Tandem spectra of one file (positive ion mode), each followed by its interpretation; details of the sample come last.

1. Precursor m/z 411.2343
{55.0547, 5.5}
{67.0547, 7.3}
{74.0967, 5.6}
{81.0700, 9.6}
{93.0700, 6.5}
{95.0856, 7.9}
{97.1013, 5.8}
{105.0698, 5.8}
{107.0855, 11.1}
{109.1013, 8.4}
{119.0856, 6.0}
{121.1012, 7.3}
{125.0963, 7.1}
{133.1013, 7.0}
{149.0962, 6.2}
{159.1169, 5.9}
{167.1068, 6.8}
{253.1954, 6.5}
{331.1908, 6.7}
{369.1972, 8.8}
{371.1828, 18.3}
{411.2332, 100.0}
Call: Ion C20H36NaO7+, likely [M+Na]+ of C20H36O7; structure open. A better scan would help confirm this. (p = 0.87). Retention time: 251 s.
Fragment ions: 411.2332 = C20H36NaO7+ (precursor) | 253.1954 = C19H25+ | 167.1068 = C10H15O2+ | 159.1169 = C12H15+ | 149.0962 = C10H13O+ | 125.0963 = C8H13O+ | 119.0856 = C9H11+ | 109.1013 = C8H13+ | 107.0855 = C8H11+ | 105.0698 = C8H9+ | 97.1013 = C7H13+ | 95.0856 = C7H11+ | 93.0700 = C7H9+ | 81.0700 = C6H9+ | 67.0547 = C5H7+ | 55.0547 = C4H7+

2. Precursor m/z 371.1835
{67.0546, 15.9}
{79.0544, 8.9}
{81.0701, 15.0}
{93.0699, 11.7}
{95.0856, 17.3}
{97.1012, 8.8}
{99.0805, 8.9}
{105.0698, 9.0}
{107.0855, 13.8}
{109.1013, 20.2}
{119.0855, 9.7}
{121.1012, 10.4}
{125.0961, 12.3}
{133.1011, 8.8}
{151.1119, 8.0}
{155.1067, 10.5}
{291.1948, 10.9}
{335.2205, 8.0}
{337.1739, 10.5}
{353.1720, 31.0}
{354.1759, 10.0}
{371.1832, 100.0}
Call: Ion C20H28NaO5+, likely [M+Na]+ of C20H28O5; structure open. A better scan would help confirm this. (p = 0.89). Retention time: 252 s.
Fragment ions: 371.1832 = C20H28NaO5+ (precursor) | 353.1720 = C20H26NaO4+ (loss of H2O) | 155.1067 = C9H15O2+ | 151.1119 = C10H15O+ | 125.0961 = C8H13O+ | 119.0855 = C9H11+ | 109.1013 = C8H13+ | 107.0855 = C8H11+ | 105.0698 = C8H9+ | 99.0805 = C6H11O+ | 97.1012 = C7H13+ | 95.0856 = C7H11+ | 93.0699 = C7H9+ | 81.0701 = C6H9+ | 79.0544 = C6H7+ | 67.0546 = C5H7+

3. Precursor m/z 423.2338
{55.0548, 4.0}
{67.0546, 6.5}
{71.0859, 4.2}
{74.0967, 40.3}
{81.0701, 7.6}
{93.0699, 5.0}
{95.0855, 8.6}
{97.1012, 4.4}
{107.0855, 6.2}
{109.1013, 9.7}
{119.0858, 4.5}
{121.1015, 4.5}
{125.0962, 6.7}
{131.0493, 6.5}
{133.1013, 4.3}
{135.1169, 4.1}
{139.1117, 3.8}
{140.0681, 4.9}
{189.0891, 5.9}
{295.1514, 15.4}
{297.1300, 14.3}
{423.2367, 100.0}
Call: Low-mass fragments fit 135.1169 C10H15+, 119.0858 C9H11+, 109.1013 C8H13+, 107.0855 C8H11+, 97.1012 C7H13+, 95.0855 C7H11+, 93.0699 C7H9+, 81.0701 C6H9+, 74.0967 C4H12N+, 71.0859 C5H11+, 67.0546 C5H7+, 55.0548 C4H7+. Retention time: 252 s.

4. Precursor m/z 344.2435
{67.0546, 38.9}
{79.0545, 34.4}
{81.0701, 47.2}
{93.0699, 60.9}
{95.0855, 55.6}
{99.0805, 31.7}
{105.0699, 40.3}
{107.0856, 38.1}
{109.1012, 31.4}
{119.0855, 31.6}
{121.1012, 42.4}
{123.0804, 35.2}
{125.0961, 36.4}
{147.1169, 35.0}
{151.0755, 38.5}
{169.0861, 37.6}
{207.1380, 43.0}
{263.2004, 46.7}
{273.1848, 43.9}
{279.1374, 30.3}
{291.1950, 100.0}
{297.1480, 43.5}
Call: Ion C18H34NO5+, likely [M+NH4]+ of C18H30O5; structure open. A better scan would help confirm this. (p = 0.83). Retention time: 252 s.
Fragment ions: 291.1950 = C18H27O3+ (loss of 2 H2O + NH3) | 273.1848 = C18H25O2+ (loss of H9NO3) | 263.2004 = C17H27O2+ (loss of CH7NO3) | 169.0861 = C9H13O3+ | 151.0755 = C9H11O2+ | 147.1169 = C11H15+ | 125.0961 = C8H13O+ | 123.0804 = C8H11O+ | 119.0855 = C9H11+ | 109.1012 = C8H13+ | 107.0856 = C8H11+ | 105.0699 = C8H9+ | 99.0805 = C6H11O+ | 95.0855 = C7H11+ | 93.0699 = C7H9+ | 81.0701 = C6H9+ | 79.0545 = C6H7+ | 67.0546 = C5H7+

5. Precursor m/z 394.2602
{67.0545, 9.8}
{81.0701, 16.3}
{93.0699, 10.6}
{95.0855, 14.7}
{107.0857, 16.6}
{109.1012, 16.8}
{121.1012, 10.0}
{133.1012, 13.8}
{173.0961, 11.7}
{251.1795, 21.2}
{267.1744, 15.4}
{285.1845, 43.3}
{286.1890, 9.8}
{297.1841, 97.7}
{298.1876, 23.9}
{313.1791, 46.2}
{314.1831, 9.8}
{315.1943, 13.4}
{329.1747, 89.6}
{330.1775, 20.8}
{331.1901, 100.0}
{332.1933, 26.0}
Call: Best ion formula, uncertain: C22H36NO5+. A better scan would help confirm this. (p = 0.71). Retention time: 252 s.
Fragment ions: 331.1901 = C20H27O4+ (loss of C2H9NO) | 315.1943 = C20H27O3+ (loss of C2H9NO2) | 313.1791 = C20H25O3+ (loss of C2H11NO2) | 297.1841 = C20H25O2+ (loss of C2H11NO3) | 285.1845 = C19H25O2+ | 267.1744 = C19H23O+ | 251.1795 = C19H23+ | 173.0961 = C12H13O+ | 109.1012 = C8H13+ | 107.0857 = C8H11+ | 95.0855 = C7H11+ | 93.0699 = C7H9+ | 81.0701 = C6H9+ | 67.0545 = C5H7+

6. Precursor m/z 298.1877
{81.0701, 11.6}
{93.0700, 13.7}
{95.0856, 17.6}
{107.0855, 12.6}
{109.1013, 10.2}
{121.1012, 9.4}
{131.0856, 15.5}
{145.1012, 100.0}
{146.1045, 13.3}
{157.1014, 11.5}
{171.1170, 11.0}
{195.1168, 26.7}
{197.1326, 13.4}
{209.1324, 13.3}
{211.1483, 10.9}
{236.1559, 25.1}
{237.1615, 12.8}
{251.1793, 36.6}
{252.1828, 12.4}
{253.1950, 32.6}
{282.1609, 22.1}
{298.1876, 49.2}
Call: Composition C20H25O2+; not identified further. What was isolated is the M+1 isotope of that ion. (p = 0.91). Retention time: 253 s.

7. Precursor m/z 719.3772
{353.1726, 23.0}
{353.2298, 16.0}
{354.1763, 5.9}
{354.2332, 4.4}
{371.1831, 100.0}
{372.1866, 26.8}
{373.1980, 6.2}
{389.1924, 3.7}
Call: Best ion formula, uncertain: C40H56NaO10+. Likely class: Prenol lipids. (p = 0.88). Retention time: 253 s.

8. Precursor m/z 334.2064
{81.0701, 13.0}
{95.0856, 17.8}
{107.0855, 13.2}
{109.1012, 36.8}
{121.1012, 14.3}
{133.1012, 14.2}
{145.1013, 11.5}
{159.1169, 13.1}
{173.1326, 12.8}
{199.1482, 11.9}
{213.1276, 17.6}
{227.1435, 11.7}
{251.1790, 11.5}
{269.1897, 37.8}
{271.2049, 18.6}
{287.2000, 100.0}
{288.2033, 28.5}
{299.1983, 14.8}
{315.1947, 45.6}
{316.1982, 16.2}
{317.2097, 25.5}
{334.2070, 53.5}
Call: Low-mass fragments fit 173.1326 C13H17+, 159.1169 C12H15+, 145.1013 C11H13+, 109.1012 C8H13+, 107.0855 C8H11+, 95.0856 C7H11+, 81.0701 C6H9+. Retention time: 254 s.

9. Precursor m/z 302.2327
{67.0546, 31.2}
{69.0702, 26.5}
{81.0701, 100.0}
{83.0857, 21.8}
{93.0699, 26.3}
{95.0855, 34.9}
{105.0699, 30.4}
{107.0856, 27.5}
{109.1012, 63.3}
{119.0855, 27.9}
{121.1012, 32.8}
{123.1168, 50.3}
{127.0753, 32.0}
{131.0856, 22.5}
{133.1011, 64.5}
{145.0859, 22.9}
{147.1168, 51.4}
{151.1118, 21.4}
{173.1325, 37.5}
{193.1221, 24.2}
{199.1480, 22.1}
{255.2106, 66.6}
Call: Ion C16H32NO4+, likely [M+NH4]+ of C16H28O4; structure open. (p = 0.89). Retention time: 255 s.
Fragment ions: 199.1480 = C15H19+ | 173.1325 = C13H17+ | 151.1118 = C10H15O+ | 147.1168 = C11H15+ | 145.0859 = C7H13O3+ | 131.0856 = C10H11+ | 127.0753 = C7H11O2+ | 123.1168 = C9H15+ | 119.0855 = C9H11+ | 109.1012 = C8H13+ | 107.0856 = C8H11+ | 105.0699 = C8H9+ | 95.0855 = C7H11+ | 93.0699 = C7H9+ | 83.0857 = C6H11+ | 81.0701 = C6H9+ | 69.0702 = C5H9+ | 67.0546 = C5H7+

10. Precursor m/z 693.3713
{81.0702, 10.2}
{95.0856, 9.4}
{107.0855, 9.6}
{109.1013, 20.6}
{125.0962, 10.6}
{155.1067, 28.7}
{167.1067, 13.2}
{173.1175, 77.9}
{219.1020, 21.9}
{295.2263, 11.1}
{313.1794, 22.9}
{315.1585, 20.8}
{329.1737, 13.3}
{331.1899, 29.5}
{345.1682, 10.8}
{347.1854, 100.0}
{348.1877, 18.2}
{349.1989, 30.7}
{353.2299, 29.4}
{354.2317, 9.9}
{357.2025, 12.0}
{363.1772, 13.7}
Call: Ranked ion formulas (unconfirmed): C33H57O15+ 0.12. Low-mass fragments fit 109.1013 C8H13+, 107.0855 C8H11+, 95.0856 C7H11+, 81.0702 C6H9+. Retention time: 255 s.

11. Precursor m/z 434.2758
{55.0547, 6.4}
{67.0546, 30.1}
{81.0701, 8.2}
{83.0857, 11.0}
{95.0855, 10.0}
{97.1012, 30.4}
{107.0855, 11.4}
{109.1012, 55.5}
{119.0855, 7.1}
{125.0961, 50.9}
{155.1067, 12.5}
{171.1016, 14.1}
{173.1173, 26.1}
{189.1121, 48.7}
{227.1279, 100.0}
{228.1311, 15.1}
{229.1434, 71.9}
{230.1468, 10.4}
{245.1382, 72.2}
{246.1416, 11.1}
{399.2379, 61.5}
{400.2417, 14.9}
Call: Ion C21H40NO8+, likely [M+NH4]+ of C21H36O8; structure open. A better scan would help confirm this. (p = 0.87). Retention time: 255 s.
Fragment ions: 399.2379 = C21H35O7+ (loss of H2O + NH3) | 245.1382 = C12H21O5+ | 229.1434 = C12H21O4+ | 227.1279 = C12H19O4+ | 189.1121 = C9H17O4+ | 173.1173 = C9H17O3+ | 171.1016 = C9H15O3+ | 155.1067 = C9H15O2+ | 125.0961 = C8H13O+ | 119.0855 = C9H11+ | 109.1012 = C8H13+ | 107.0855 = C8H11+ | 97.1012 = C7H13+ | 95.0855 = C7H11+ | 83.0857 = C6H11+ | 81.0701 = C6H9+ | 67.0546 = C5H7+ | 55.0547 = C4H7+

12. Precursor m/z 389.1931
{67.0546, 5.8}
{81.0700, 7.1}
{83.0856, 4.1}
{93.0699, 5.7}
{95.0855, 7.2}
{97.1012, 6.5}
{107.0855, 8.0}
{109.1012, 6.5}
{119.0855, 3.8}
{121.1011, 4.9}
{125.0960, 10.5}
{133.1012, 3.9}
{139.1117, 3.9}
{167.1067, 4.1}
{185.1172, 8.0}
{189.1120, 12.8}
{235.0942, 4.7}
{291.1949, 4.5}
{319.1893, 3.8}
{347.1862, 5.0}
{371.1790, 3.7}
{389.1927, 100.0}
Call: Ion C20H30NaO6+, likely [M+Na]+ of C20H30O6; structure open. (p = 0.76). Retention time: 256 s.
Fragment ions: 389.1927 = C20H30NaO6+ (precursor) | 347.1862 = C20H27O5+ (loss of H3NaO) | 235.0942 = C11H16NaO4+ | 189.1120 = C9H17O4+ | 185.1172 = C10H17O3+ | 167.1067 = C10H15O2+ | 139.1117 = C9H15O+ | 125.0960 = C8H13O+ | 119.0855 = C9H11+ | 109.1012 = C8H13+ | 107.0855 = C8H11+ | 97.1012 = C7H13+ | 95.0855 = C7H11+ | 93.0699 = C7H9+ | 83.0856 = C6H11+ | 81.0700 = C6H9+ | 67.0546 = C5H7+

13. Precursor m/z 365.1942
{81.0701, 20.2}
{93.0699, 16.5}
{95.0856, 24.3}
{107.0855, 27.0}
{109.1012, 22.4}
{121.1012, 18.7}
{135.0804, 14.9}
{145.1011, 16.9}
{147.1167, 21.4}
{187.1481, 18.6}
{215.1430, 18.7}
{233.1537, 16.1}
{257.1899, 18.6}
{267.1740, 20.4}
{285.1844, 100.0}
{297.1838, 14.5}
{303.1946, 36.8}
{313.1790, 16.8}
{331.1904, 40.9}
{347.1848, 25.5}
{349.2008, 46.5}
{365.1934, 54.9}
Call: Ranked ion formulas (unconfirmed): C20H29O6+ 0.89. Top candidate: [M+H]+ of C20H28O6. If C20H29O6+: fragment formulas: 347.1848 C20H27O5+, 303.1946 C19H27O3+, 285.1844 C19H25O2+, 267.1740 C19H23O+, 257.1899 C18H25O+, 233.1537 C15H21O2+, 215.1430 C15H19O+, 187.1481 C14H19+, 147.1167 C11H15+, 145.1011 C11H13+, 135.0804 C9H11O+, 109.1012 C8H13+, 107.0855 C8H11+, 95.0856 C7H11+, 93.0699 C7H9+, 81.0701 C6H9+. Losses from the precursor: H2O to 347.1848, C5H8O4 to 233.1537. Retention time: 256 s.

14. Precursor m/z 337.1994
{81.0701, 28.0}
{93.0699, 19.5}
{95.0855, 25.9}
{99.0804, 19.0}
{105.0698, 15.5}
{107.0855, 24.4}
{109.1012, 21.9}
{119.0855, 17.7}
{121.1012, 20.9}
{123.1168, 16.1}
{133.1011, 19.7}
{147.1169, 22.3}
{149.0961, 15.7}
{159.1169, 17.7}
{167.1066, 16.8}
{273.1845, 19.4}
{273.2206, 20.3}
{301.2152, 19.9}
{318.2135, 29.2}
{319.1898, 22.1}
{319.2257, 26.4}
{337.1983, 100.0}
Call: Best ion formula, uncertain: C19H29O5+. A better scan would help confirm this. (p = 0.76). Retention time: 257 s.
Fragment ions: 337.1983 = C19H29O5+ (precursor) | 319.1898 = C19H27O4+ (loss of H2O) | 273.1845 = C18H25O2+ (loss of CH2O2 + H2O) | 167.1066 = C10H15O2+ | 159.1169 = C12H15+ | 149.0961 = C10H13O+ | 147.1169 = C11H15+ | 123.1168 = C9H15+ | 119.0855 = C9H11+ | 109.1012 = C8H13+ | 107.0855 = C8H11+ | 105.0698 = C8H9+ | 99.0804 = C6H11O+ | 95.0855 = C7H11+ | 93.0699 = C7H9+ | 81.0701 = C6H9+

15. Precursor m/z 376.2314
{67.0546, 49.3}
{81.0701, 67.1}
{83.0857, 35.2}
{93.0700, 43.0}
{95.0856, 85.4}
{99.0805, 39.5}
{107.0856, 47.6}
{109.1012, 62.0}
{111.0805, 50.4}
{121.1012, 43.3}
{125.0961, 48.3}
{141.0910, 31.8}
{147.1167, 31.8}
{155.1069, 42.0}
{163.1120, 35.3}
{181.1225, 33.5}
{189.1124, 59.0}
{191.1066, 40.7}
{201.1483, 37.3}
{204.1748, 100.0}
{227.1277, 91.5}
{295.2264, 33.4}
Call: Ranked ion formulas (unconfirmed): C18H34NO7+ 0.56. If C18H34NO7+: fragment formulas: 227.1277 C12H19O4+, 204.1748 C14H22N+, 201.1483 C11H21O3+, 191.1066 C12H15O2+, 189.1124 C9H17O4+, 181.1225 C11H17O2+, 163.1120 C11H15O+, 155.1069 C9H15O2+, 147.1167 C11H15+, 141.0910 C8H13O2+, 125.0961 C8H13O+, 111.0805 C7H11O+, 109.1012 C8H13+, 107.0856 C8H11+, 99.0805 C6H11O+, 95.0856 C7H11+, 93.0700 C7H9+, 83.0857 C6H11+, 81.0701 C6H9+, 67.0546 C5H7+. Retention time: 258 s.

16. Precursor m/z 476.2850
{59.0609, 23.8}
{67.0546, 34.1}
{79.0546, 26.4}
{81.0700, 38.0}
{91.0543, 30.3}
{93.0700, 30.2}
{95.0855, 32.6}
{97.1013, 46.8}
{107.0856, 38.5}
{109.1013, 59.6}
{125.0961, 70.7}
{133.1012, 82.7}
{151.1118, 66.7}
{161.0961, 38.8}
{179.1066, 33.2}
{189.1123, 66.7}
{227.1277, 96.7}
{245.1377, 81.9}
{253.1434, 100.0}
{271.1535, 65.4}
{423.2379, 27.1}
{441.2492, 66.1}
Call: Ranked ion formulas (unconfirmed): C23H42NO9+ 0.37. Losses from the precursor: H2O + NH3 to 441.2492. Low-mass fragments fit 109.1013 C8H13+, 107.0856 C8H11+, 97.1013 C7H13+, 95.0855 C7H11+, 93.0700 C7H9+, 91.0543 C7H7+, 81.0700 C6H9+, 79.0546 C6H7+, 67.0546 C5H7+, 59.0609 C2H7N2+. Often a marker: 91.0543 (benzyl or tropylium); isomers are possible. Retention time: 258 s.

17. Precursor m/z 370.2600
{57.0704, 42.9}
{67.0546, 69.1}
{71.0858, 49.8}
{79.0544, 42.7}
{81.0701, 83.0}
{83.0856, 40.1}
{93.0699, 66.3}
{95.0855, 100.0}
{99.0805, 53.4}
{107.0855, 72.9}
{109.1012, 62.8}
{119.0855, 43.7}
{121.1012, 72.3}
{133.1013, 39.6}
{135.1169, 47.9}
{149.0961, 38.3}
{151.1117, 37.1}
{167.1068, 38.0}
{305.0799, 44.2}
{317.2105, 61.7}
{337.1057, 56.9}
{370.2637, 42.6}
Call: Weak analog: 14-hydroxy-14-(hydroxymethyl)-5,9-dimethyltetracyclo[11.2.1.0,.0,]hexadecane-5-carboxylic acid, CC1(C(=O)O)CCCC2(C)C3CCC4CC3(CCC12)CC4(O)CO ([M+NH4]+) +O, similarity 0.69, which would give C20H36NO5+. Ranked ion formulas (unconfirmed): C20H36NO5+ 0.23. Low-mass fragments fit 135.1169 C10H15+, 119.0855 C9H11+, 109.1012 C8H13+, 107.0855 C8H11+, 95.0855 C7H11+, 93.0699 C7H9+, 83.0856 C6H11+, 81.0701 C6H9+, 79.0544 C6H7+, 71.0858 C5H11+, 67.0546 C5H7+, 57.0704 C4H9+. Retention time: 258 s.

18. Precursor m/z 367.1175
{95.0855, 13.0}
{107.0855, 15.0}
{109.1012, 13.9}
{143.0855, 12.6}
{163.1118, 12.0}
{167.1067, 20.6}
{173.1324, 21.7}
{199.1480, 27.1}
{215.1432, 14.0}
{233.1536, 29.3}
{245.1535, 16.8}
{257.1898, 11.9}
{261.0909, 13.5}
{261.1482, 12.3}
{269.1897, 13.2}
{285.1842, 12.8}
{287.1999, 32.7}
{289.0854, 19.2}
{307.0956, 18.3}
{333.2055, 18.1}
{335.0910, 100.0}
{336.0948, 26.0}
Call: Ion C21H19O6+, likely [M+H]+ of C21H18O6; structure open. Retention time: 258 s.

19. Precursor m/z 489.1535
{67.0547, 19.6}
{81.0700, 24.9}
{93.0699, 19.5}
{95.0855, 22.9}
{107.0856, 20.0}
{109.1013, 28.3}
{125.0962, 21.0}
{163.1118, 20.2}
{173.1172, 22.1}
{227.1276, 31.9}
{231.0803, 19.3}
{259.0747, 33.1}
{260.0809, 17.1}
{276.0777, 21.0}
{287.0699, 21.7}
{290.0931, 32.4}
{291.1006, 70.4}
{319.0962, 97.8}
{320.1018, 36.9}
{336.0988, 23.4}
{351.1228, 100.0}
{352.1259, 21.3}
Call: Ion C28H25O8+, likely [M+H]+ of C28H24O8; structure open. A better scan would help confirm this. (p = 0.72). Retention time: 258 s.
Fragment ions: 351.1228 = C21H19O5+ | 319.0962 = C20H15O4+ | 291.1006 = C19H15O3+ | 287.0699 = C19H11O3+ | 259.0747 = C18H11O2+ | 231.0803 = C17H11O+ | 163.1118 = C11H15O+ | 125.0962 = C8H13O+ | 109.1013 = C8H13+ | 107.0856 = C8H11+ | 95.0855 = C7H11+ | 93.0699 = C7H9+ | 81.0700 = C6H9+ | 67.0547 = C5H7+

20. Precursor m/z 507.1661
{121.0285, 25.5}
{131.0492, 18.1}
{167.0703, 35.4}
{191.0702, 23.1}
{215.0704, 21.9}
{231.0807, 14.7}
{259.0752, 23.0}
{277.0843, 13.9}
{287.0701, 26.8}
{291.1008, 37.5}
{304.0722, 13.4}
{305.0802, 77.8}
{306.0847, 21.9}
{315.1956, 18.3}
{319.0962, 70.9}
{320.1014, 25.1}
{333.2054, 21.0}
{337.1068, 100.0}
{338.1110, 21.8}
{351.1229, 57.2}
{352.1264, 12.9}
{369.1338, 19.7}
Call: Ion C28H27O9+, likely [M+H]+ of C28H26O9; structure open. (p = 0.86). Retention time: 259 s.
Ranked candidates for C28H26O9 [M+H]+: 0.21 COc1cc(C2Oc3c(OC)cc(C=CC=O)cc3C2COC(=O)c2ccc(O)cc2)cc(OC)c1O (in silico) | 0.79 none of these
Fragment ions: 369.1338 = C21H21O6+ | 351.1229 = C21H19O5+ | 337.1068 = C20H17O5+ | 319.0962 = C20H15O4+ | 305.0802 = C19H13O4+ | 291.1008 = C19H15O3+ | 287.0701 = C19H11O3+ | 277.0843 = C18H13O3+ | 259.0752 = C18H11O2+ | 231.0807 = C17H11O+ | 215.0704 = C13H11O3+ | 191.0702 = C11H11O3+ | 167.0703 = C9H11O3+ | 131.0492 = C9H7O+ | 121.0285 = C7H5O2+

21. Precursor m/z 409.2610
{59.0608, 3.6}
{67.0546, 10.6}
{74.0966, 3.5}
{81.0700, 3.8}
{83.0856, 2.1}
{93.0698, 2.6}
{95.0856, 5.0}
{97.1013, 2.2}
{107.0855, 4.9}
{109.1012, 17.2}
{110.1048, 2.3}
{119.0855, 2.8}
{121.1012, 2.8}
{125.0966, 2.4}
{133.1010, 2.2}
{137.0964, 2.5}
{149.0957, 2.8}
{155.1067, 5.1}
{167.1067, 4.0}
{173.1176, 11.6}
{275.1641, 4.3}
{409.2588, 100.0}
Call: Low-mass fragments fit 119.0855 C9H11+, 109.1012 C8H13+, 107.0855 C8H11+, 97.1013 C7H13+, 95.0856 C7H11+, 93.0698 C7H9+, 83.0856 C6H11+, 81.0700 C6H9+, 74.0966 C4H12N+, 67.0546 C5H7+, 59.0608 C2H7N2+. Retention time: 259 s.

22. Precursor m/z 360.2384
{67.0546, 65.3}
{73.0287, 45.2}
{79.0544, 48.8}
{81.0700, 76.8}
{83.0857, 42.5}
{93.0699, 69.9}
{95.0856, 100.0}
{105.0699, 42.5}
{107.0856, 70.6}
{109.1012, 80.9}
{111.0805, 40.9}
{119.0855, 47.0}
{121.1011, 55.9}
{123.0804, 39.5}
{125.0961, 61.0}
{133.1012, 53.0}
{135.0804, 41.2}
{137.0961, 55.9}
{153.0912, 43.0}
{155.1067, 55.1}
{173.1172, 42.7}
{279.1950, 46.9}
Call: Best ion formula, uncertain: C18H34NO6+. (p = 0.61). Retention time: 259 s.
Fragment ions: 279.1950 = C17H27O3+ (loss of CH7NO3) | 173.1172 = C9H17O3+ | 155.1067 = C9H15O2+ | 153.0912 = C9H13O2+ | 137.0961 = C9H13O+ | 135.0804 = C9H11O+ | 125.0961 = C8H13O+ | 123.0804 = C8H11O+ | 119.0855 = C9H11+ | 111.0805 = C7H11O+ | 109.1012 = C8H13+ | 107.0856 = C8H11+ | 105.0699 = C8H9+ | 95.0856 = C7H11+ | 93.0699 = C7H9+ | 83.0857 = C6H11+ | 81.0700 = C6H9+ | 79.0544 = C6H7+ | 73.0287 = C3H5O2+ | 67.0546 = C5H7+

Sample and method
Organism or sample type: Mus musculus
MS platform: Q Exactive
Preparation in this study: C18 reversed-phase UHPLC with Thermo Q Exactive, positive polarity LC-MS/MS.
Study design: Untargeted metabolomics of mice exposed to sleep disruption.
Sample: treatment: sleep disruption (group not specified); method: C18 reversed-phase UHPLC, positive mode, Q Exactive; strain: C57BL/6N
Dataset: ONR MouseStudy
